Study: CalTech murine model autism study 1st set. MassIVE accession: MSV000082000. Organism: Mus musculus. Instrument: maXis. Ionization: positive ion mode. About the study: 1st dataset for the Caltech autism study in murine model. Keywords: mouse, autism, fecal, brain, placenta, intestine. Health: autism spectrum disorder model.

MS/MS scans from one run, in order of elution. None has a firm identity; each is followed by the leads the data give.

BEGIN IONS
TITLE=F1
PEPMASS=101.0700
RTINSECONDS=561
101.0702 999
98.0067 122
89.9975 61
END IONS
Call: Tentative composition C4H9N2O+. This scan alone may not settle the call.

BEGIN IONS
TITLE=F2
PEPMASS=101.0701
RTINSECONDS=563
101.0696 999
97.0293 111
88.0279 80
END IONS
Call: C4H9N2O+; most likely C4H8N2O as [M+H]+. No structure assigned.

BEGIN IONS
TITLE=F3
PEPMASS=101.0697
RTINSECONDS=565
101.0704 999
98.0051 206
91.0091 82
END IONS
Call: Tentative composition C4H9N2O+.

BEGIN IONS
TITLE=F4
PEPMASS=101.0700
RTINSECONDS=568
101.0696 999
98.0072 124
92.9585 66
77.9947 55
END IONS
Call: Ion formula C4H9N2O+; adduct and structure open. This scan alone may not settle the call.

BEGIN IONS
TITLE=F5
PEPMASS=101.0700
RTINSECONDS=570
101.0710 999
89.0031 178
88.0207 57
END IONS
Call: Tentative composition C4H9N2O+. This scan alone may not settle the call.

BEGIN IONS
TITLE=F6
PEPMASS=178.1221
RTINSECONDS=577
178.1234 999 C11H16NO+ precursor
119.0490 180 C8H7O+ (loss of C3H9N)
151.1126 80
135.9302 46
END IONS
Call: Ion formula C11H16NO+; adduct and structure open. This scan alone may not settle the call. Estimated probability 0.96.

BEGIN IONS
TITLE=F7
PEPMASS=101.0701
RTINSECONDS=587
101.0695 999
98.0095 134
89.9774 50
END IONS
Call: Ion formula C4H9N2O+; adduct and structure open. This scan alone may not settle the call.

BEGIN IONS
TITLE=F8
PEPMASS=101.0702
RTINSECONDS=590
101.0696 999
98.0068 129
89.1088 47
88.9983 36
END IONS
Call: Ion formula C4H9N2O+; adduct and structure open. This scan alone may not settle the call.
